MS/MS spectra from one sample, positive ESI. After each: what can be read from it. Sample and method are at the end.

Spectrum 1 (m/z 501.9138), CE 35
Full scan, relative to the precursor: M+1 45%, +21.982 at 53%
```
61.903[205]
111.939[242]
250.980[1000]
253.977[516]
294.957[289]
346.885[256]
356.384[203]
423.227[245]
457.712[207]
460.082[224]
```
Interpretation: Likely inorganic or metal-containing ion. Retention time: 12.6 min.

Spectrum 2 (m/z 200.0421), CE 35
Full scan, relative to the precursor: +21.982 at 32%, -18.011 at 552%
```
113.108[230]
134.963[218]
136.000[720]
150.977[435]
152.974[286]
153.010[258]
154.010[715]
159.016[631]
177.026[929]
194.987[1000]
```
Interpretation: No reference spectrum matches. No confident formula. Retention time: 12.7 min.

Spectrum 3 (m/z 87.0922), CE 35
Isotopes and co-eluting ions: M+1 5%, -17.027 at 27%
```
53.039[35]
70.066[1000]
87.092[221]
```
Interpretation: C4H11N2+; most likely C4H10N2 as [M+H]+. No structure assigned. Retention time: 12.7 min.
Fragment ions: m/z 70.066 C4H8N+ loss of NH3; m/z 87.092 C4H11N2+ precursor
Candidates for C4H10N2 [M+H]+, with the chance of each: 2-methylprop-1-ene-1,1-diamine, CC(C)=C(N)N: 0.11; 1-imino-2-methylpropan-2-amine, CC(C)(N)C=N: 0.04; but-3-ene-1,1-diamine, C=CCC(N)N: 0.04; 2-(methylideneamino)propan-2-amine, C=NC(C)(C)N: 0.04; pyrrolidin-3-amine, NC1CCNC1: 0.03; something else: 0.74

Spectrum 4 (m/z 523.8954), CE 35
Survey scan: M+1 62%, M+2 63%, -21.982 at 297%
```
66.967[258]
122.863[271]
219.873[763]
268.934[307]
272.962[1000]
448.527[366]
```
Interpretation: Likely inorganic or metal-containing ion. Retention time: 12.7 min.

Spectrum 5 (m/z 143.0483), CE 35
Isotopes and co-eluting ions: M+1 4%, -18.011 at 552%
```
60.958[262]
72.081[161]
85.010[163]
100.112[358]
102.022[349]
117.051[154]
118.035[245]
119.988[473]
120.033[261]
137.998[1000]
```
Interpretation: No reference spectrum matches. No confident formula. Retention time: 12.6 min.

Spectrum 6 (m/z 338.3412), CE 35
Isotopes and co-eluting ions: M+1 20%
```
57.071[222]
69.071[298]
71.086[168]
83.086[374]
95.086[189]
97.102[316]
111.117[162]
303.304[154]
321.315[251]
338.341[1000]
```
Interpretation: C22H44NO+; most likely C22H43NO as [M+H]+. No structure assigned. Class: Fatty Acyls. Retention time: 12.9 min.
Fragment ions: m/z 57.071 C4H9+; m/z 69.071 C5H9+; m/z 71.086 C5H11+; m/z 83.086 C6H11+; m/z 95.086 C7H11+; m/z 97.102 C7H13+; m/z 111.117 C8H15+; m/z 338.341 C22H44NO+ precursor

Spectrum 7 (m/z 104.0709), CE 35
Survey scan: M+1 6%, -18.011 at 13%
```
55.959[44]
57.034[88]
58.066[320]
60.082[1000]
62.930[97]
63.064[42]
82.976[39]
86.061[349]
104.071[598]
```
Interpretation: [M+H]+ of C4H9NO2, probably 3-aminoisobutanoic acid, CC(CN)C(=O)O. Class: Carboxylic acids and derivatives. Retention time: 12.6 min.
Fragment ions: m/z 57.034 C3H5O+ loss of CH5NO; m/z 58.066 C3H8N+ loss of CH2O2; m/z 60.082 C3H10N+ loss of CO2; m/z 86.061 C4H8NO+ loss of H2O; m/z 104.071 C4H10NO2+ precursor
Candidates for C4H9NO2 [M+H]+, with the chance of each: 3-aminoisobutanoic acid, CC(CN)C(=O)O: 0.71; something else: 0.29

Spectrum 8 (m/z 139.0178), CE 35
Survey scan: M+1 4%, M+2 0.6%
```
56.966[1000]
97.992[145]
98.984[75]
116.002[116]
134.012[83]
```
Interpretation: Reads as calcium adduct ion (CaC4H7N2O+). A better scan would help confirm this. Retention time: 12.6 min.

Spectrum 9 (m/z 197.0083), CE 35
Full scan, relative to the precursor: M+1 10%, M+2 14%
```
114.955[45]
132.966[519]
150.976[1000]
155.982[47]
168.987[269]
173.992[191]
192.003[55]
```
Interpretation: Likely inorganic or metal-containing ion. Retention time: 12.7 min.

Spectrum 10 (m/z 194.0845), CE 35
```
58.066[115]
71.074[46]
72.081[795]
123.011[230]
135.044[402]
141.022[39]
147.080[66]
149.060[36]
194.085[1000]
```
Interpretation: Best ion formula, uncertain: C7H16NO3S+. Retention time: 12.6 min.
Fragment ions: m/z 58.066 C3H8N+ loss of C4H8O3S; m/z 72.081 C4H10N+ loss of C3H6O3S; m/z 123.011 C3H7O3S+ loss of C4H9N; m/z 194.085 C7H16NO3S+ precursor

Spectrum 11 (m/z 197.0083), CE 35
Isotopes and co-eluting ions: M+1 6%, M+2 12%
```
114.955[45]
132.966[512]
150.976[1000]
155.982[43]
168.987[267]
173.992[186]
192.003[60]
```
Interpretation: Likely inorganic or metal-containing ion. Retention time: 12.8 min.

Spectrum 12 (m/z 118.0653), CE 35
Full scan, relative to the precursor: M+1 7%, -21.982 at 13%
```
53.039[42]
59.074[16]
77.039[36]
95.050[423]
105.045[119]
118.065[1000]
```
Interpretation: Best ion formula, uncertain: C8H8N+. Retention time: 12.7 min.

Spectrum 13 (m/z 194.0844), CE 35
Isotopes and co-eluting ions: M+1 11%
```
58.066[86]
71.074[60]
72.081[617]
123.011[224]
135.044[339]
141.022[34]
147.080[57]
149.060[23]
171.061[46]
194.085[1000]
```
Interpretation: Best ion formula, uncertain: C7H16NO3S+. Retention time: 12.8 min.
Fragment ions: m/z 58.066 C3H8N+ loss of C4H8O3S; m/z 72.081 C4H10N+ loss of C3H6O3S; m/z 123.011 C3H7O3S+ loss of C4H9N; m/z 194.085 C7H16NO3S+ precursor

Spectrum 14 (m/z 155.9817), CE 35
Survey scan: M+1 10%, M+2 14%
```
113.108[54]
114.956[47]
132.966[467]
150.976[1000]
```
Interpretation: Likely inorganic or metal-containing ion. Retention time: 12.7 min.

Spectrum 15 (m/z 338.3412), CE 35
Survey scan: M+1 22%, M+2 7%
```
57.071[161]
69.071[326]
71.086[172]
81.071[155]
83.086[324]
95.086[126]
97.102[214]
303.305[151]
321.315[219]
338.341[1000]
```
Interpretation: Probably FA 22:1 amide, C22H43NO, as [M+H]+. Retention time: 12.6 min.
Fragment ions: m/z 57.071 C4H9+; m/z 69.071 C5H9+; m/z 71.086 C5H11+; m/z 81.071 C6H9+; m/z 83.086 C6H11+; m/z 95.086 C7H11+; m/z 97.102 C7H13+; m/z 303.305 C22H39+ loss of H2O + NH3; m/z 321.315 C22H41O+ loss of NH3; m/z 338.341 C22H44NO+ precursor

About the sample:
Acquired on: Q Exactive
Study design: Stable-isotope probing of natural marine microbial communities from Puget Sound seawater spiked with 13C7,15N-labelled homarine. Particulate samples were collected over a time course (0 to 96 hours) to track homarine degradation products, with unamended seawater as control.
Setting: Puget Sound seawater, 8 m depth, summer
Treatment: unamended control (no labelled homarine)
Material: marine particulate matter on filter
Latitude and longitude as deposited: 48.15 N, 123.01 W
Method: HILIC positive mode DDA
Time: 0 hours
Dataset: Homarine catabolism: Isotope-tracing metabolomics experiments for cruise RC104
